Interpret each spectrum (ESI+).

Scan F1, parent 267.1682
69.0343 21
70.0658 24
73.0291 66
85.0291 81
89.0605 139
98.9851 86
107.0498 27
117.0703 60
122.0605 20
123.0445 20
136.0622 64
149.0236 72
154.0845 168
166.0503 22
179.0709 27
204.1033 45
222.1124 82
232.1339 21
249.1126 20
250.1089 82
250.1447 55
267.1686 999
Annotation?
Ion formula probably C12H24N2NaO3+. Another ion of the same compound would help confirm this. Estimated probability 0.51. It comes off at 6.5 min.
Annotated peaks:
267.1686 = C12H24N2NaO3+ (precursor)
154.0845 = C6H13NNaO2+
123.0445 = C7H7O2+
122.0605 = C7H8NO+
117.0703 = C9H9+
107.0498 = C7H7O+
85.0291 = C4H5O2+
73.0291 = C3H5O2+
70.0658 = C4H8N+
69.0343 = C4H5O+

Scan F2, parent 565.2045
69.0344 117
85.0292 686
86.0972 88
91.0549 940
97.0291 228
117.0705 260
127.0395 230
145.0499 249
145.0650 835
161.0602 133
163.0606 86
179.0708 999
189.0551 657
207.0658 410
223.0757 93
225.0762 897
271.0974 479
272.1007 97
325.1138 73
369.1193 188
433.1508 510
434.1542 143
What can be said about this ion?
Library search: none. Formula: undetermined. Fragments with one fitting formula: 127.0395 C6H7O3+, 117.0705 C9H9+, 97.0291 C5H5O2+, 91.0549 C7H7+, 86.0972 C5H12N+, 85.0292 C4H5O2+, 69.0344 C4H5O+. It comes off at 6.5 min.

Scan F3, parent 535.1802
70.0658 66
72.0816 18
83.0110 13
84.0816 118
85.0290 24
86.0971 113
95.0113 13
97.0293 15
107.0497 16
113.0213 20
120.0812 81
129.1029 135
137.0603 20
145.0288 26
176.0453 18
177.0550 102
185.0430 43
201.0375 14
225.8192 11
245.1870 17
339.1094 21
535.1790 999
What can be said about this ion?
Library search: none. Formula: undetermined. Fragments with one fitting formula: 129.1029 C6H13N2O+, 120.0812 C8H10N+, 107.0497 C7H7O+, 97.0293 C5H5O2+, 86.0971 C5H12N+, 85.0290 C4H5O2+, 84.0816 C5H10N+, 72.0816 C4H10N+, 70.0658 C4H8N+. It comes off at 6.2 min.

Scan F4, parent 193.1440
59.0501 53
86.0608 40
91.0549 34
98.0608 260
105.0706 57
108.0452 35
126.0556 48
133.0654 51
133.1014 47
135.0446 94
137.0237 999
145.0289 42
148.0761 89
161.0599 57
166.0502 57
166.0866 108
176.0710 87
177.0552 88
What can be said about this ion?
Ion formula probably C9H21O4+. The call may need more than this one scan. Some main peaks are unassigned, so the spectrum may be mixed. It comes off at 6.2 min.

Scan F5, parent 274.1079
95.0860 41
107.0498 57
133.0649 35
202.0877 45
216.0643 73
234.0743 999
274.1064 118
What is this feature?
Ion formula probably C15H16NO4+. Another ion of the same compound would help confirm this. It comes off at 6.4 min.

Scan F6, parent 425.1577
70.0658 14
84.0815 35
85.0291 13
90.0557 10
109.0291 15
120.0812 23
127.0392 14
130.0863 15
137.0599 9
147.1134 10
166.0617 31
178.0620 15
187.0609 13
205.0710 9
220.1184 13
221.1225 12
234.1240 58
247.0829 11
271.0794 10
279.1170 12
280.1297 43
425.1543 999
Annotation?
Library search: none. Formula: undetermined. Fragments with one fitting formula: 166.0617 C7H8N3O2+, 147.1134 C6H15N2O2+, 127.0392 C6H7O3+, 120.0812 C8H10N+, 109.0291 C6H5O2+, 90.0557 C3H8NO2+, 85.0291 C4H5O2+, 84.0815 C5H10N+, 70.0658 C4H8N+. It comes off at 6.4 min.

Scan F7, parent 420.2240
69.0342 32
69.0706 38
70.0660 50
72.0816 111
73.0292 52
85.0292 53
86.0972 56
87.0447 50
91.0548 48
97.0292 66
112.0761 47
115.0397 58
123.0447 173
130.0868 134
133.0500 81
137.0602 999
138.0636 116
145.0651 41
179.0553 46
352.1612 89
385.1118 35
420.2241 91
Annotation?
Likely formula C19H30O9 ([M+NH4]+, ion C19H34NO9+). Estimated probability 0.77. It comes off at 6.2 min.
Annotated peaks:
420.2241 = C19H34NO9+ (precursor)
352.1612 = C14H26NO9+ (loss of C5H8)
179.0553 = C6H11O6+
145.0651 = C10H9O+
137.0602 = C8H9O2+
133.0500 = C5H9O4+
123.0447 = C7H7O2+
115.0397 = C5H7O3+
97.0292 = C5H5O2+
91.0548 = C7H7+
87.0447 = C4H7O2+
85.0292 = C4H5O2+
73.0292 = C3H5O2+

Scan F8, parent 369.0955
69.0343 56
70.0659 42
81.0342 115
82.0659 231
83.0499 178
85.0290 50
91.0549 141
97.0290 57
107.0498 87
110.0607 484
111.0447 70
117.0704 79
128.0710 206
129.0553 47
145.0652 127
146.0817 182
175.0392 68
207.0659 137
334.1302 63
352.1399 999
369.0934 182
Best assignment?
Reads as metal adduct ion. Estimated probability 0.55. It comes off at 6.2 min.

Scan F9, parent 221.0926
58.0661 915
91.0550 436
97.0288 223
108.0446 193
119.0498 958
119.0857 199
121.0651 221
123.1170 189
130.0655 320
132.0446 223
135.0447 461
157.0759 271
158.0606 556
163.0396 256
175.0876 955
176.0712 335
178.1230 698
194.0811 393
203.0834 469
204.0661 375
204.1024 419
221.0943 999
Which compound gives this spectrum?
Likely formula C11H12N2O3 ([M+H]+, ion C11H13N2O3+). Estimated probability 0.82. It comes off at 6.3 min.
Annotated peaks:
221.0943 = C11H13N2O3+ (precursor)
204.0661 = C11H10NO3+ (loss of NH3)
203.0834 = C11H11N2O2+ (loss of H2O)
176.0712 = C10H10NO2+ (loss of CH3NO)
175.0876 = C10H11N2O+ (loss of CH2O2)
163.0396 = C9H7O3+ (loss of C2H6N2)
158.0606 = C10H8NO+ (loss of CH5NO2)
135.0447 = C8H7O2+ (loss of C3H6N2O)
132.0446 = C8H6NO+ (loss of C3H7NO2)
130.0655 = C9H8N+ (loss of C2H5NO3)
121.0651 = C8H9O+
119.0857 = C9H11+
119.0498 = C8H7O+
108.0446 = C6H6NO+
97.0288 = C5H5O2+
91.0550 = C7H7+
58.0661 = C3H8N+

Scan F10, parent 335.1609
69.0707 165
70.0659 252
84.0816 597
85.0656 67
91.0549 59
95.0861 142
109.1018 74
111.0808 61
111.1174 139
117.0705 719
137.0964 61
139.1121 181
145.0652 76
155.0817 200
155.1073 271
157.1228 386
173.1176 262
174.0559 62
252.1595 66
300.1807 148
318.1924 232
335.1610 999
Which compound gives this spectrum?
Ion formula probably C17H23N2O5+. Estimated probability 0.60. It comes off at 6.3 min.
Annotated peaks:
335.1610 = C17H23N2O5+ (precursor)
174.0559 = C10H8NO2+
173.1176 = C9H17O3+
157.1228 = C9H17O2+
155.1073 = C9H15O2+
155.0817 = C7H11N2O2+
145.0652 = C10H9O+
139.1121 = C9H15O+
137.0964 = C9H13O+
117.0705 = C9H9+
111.1174 = C8H15+
111.0808 = C7H11O+
109.1018 = C8H13+
95.0861 = C7H11+
91.0549 = C7H7+
85.0656 = C5H9O+
84.0816 = C5H10N+
70.0659 = C4H8N+
69.0707 = C5H9+
Possible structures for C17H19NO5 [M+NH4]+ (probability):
Clivonine, CN1CCC2CC(O)C3OC(=O)c4cc5c(cc4C3C21)OCO5, p=0.14
none of these, p=0.86

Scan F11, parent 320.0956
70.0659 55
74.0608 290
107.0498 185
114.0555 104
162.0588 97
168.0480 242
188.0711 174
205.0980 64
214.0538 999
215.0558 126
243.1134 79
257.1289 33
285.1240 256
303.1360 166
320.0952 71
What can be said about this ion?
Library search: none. Tentative formulas, best first: C16H18NO4S+, score 0.46. Fragments with one fitting formula: 114.0555 C5H8NO2+, 107.0498 C7H7O+, 74.0608 C3H8NO+, 70.0659 C4H8N+. It comes off at 6.4 min.

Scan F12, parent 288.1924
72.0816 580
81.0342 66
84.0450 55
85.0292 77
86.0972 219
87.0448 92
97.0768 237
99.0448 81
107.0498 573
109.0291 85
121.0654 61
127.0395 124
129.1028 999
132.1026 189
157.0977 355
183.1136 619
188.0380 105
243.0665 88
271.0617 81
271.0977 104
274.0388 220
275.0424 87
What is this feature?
Likely formula C13H25N3O4 ([M+H]+, ion C13H26N3O4+). This scan alone may not settle the call. Estimated probability 0.88. It comes off at 6.5 min.
Annotated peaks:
183.1136 = C9H15N2O2+
157.0977 = C7H13N2O2+
132.1026 = C6H14NO2+
129.1028 = C6H13N2O+
127.0395 = C6H7O3+
121.0654 = C8H9O+
109.0291 = C6H5O2+
107.0498 = C7H7O+
99.0448 = C5H7O2+
97.0768 = C5H9N2+
87.0448 = C4H7O2+
86.0972 = C5H12N+
85.0292 = C4H5O2+
84.0450 = C4H6NO+
81.0342 = C5H5O+
72.0816 = C4H10N+
Possible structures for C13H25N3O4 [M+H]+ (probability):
Gly-Val-Leu, CC(C)CC(NC(=O)C(NC(=O)CN)C(C)C)C(=O)O, p=0.26
Gly-Val-Ile, CCC(C)C(NC(=O)C(NC(=O)CN)C(C)C)C(=O)O, p=0.06
none of these, p=0.68

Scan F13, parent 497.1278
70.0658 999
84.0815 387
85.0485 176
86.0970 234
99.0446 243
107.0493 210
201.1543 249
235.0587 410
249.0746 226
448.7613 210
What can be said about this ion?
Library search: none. Formula: undetermined. Fragments with one fitting formula: 107.0493 C7H7O+, 99.0446 C5H7O2+, 86.0970 C5H12N+, 84.0815 C5H10N+, 70.0658 C4H8N+. It comes off at 6.3 min.

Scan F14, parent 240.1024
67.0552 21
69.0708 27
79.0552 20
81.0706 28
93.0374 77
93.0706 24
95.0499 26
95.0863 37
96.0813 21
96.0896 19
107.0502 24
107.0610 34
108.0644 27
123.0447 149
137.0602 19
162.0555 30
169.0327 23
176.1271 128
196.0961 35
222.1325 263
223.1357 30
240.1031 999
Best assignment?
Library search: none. Formula: undetermined. Losses from the precursor: C6H6 to 162.0555. Fragments with one fitting formula: 107.0610 C6H7N2+, 107.0502 C7H7O+, 95.0499 C6H7O+, 93.0706 C7H9+, 81.0706 C6H9+. It comes off at 6.5 min.

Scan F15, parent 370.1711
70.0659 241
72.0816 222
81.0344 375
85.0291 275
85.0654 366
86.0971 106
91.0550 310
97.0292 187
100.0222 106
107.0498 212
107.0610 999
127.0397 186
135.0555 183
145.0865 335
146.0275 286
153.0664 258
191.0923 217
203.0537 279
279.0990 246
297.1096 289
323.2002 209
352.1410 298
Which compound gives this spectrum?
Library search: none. Formula: undetermined. Fragments with one fitting formula: 153.0664 C7H9N2O2+, 145.0865 C7H13O3+, 127.0397 C6H7O3+, 107.0610 C6H7N2+, 107.0498 C7H7O+, 97.0292 C5H5O2+, 91.0550 C7H7+, 86.0971 C5H12N+, 85.0654 C5H9O+, 85.0291 C4H5O2+, 81.0344 C5H5O+, 72.0816 C4H10N+, 70.0659 C4H8N+. It comes off at 6.4 min.

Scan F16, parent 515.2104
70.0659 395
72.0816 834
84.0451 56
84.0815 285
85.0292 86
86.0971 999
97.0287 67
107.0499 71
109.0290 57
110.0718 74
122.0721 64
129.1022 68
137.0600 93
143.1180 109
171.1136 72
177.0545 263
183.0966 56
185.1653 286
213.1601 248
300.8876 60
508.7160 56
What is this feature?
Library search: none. Tentative formulas, best first: C20H31N6O10+, score 0.09. Fragments with one fitting formula: 171.1136 C8H15N2O2+, 122.0721 C6H8N3+, 110.0718 C5H8N3+, 109.0290 C6H5O2+, 107.0499 C7H7O+, 97.0287 C5H5O2+, 86.0971 C5H12N+, 85.0292 C4H5O2+, 84.0815 C5H10N+, 84.0451 C4H6NO+, 72.0816 C4H10N+, 70.0659 C4H8N+. It comes off at 6.3 min.

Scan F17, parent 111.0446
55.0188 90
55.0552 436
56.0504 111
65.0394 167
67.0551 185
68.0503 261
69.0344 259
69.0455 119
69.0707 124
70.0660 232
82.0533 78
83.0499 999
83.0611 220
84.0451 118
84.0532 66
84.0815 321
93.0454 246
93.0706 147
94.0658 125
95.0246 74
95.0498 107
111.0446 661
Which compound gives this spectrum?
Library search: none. Formula: undetermined. Losses from the precursor: CO to 83.0499, C2H2O to 69.0344, CO2 to 67.0551, CH2O2 to 65.0394. Fragments with one fitting formula: 95.0498 C6H7O+, 95.0246 C4H3N2O+, 83.0499 C5H7O+, 69.0455 C3H5N2+, 69.0344 C4H5O+, 65.0394 C5H5+. It comes off at 6.4 min.

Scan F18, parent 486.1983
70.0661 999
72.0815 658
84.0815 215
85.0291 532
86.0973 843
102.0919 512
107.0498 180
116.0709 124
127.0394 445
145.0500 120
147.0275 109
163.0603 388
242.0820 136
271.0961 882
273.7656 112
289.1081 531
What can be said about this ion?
Ion formula probably C22H32NO11+. Estimated probability 0.81. It comes off at 6.3 min.
Annotated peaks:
289.1081 = C16H17O5+
242.0820 = C14H12NO3+
163.0603 = C6H11O5+
145.0500 = C6H9O4+
127.0394 = C6H7O3+
107.0498 = C7H7O+
85.0291 = C4H5O2+

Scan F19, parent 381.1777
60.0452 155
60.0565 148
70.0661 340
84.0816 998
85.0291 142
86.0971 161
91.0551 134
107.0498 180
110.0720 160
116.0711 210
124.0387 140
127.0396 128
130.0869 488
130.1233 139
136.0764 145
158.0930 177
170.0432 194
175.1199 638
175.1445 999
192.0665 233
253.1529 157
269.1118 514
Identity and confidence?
Likely formula C17H24N4O6 ([M+H]+, ion C17H25N4O6+). Likely class: Carboxylic acids and derivatives. This scan alone may not settle the call. Estimated probability 0.90. It comes off at 6.3 min.
Annotated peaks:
192.0665 = C10H10NO3+
175.1445 = C8H19N2O2+
175.1199 = C6H15N4O2+
158.0930 = C6H12N3O2+
136.0764 = C8H10NO+
130.1233 = C7H16NO+
130.0869 = C6H12NO2+
127.0396 = C6H7O3+
124.0387 = C4H4N4O+•
116.0711 = C5H10NO2+
110.0720 = C5H8N3+
107.0498 = C7H7O+
91.0551 = C7H7+
86.0971 = C5H12N+
85.0291 = C4H5O2+
84.0816 = C5H10N+
70.0661 = C4H8N+
60.0452 = C2H6NO+
Possible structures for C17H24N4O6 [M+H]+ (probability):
N=C(N)NCCCC(NC(=O)CC(O)(Cc1ccccc1)C(=O)O)C(=O)O (in silico), p=0.13
none of these, p=0.87

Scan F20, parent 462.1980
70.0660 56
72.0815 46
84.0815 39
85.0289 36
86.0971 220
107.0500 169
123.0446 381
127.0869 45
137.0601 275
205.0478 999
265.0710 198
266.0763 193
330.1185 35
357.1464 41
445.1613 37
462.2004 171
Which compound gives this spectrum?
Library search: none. Formula: undetermined. Fragments with one fitting formula: 123.0446 C7H7O2+, 107.0500 C7H7O+, 86.0971 C5H12N+, 70.0660 C4H8N+. It comes off at 6.2 min.

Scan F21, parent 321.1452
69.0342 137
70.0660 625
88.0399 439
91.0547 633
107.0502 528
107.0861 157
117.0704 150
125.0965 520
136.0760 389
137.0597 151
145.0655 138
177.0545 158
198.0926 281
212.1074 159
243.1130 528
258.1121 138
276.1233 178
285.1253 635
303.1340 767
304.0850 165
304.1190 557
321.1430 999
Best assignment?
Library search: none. Formula: undetermined. Losses from the precursor: NH3 to 304.1190, 2 H2O to 285.1253. Fragments with one fitting formula: 136.0760 C8H10NO+, 125.0965 C8H13O+, 117.0704 C9H9+, 107.0861 C8H11+, 91.0547 C7H7+, 88.0399 C3H6NO2+, 69.0342 C4H5O+. It comes off at 6.2 min.

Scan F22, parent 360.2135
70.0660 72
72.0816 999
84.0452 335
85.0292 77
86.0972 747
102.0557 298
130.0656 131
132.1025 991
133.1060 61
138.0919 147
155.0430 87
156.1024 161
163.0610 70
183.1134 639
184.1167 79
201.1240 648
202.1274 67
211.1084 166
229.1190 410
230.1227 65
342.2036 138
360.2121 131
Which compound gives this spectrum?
[M+H]+ of C16H29N3O6; a weak lead is Glu-Val-Leu, CC(C)CC(NC(=O)C(NC(=O)C(N)CCC(=O)O)C(C)C)C(=O)O or something close to it. Estimated probability 0.52. It comes off at 6.3 min.
Annotated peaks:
360.2121 = C16H30N3O6+ (precursor)
342.2036 = C16H28N3O5+ (loss of H2O)
229.1190 = C10H17N2O4+
211.1084 = C10H15N2O3+
201.1240 = C9H17N2O3+
183.1134 = C9H15N2O2+
163.0610 = C6H11O5+
156.1024 = C8H14NO2+
138.0919 = C8H12NO+
132.1025 = C6H14NO2+
130.0656 = C9H8N+
102.0557 = C4H8NO2+
86.0972 = C5H12N+
85.0292 = C4H5O2+
84.0452 = C4H6NO+
72.0816 = C4H10N+
70.0660 = C4H8N+
Possible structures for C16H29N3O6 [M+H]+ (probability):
Glu-Val-Leu, CC(C)CC(NC(=O)C(NC(=O)C(N)CCC(=O)O)C(C)C)C(=O)O, p=0.19
Glu-Val-Ile, CCC(C)C(NC(=O)C(NC(=O)C(N)CCC(=O)O)C(C)C)C(=O)O, p=0.05
none of these, p=0.76

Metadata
Sample origin: Cyrtopodium glutiniferum
Instrument: Q Exactive Plus
Preparation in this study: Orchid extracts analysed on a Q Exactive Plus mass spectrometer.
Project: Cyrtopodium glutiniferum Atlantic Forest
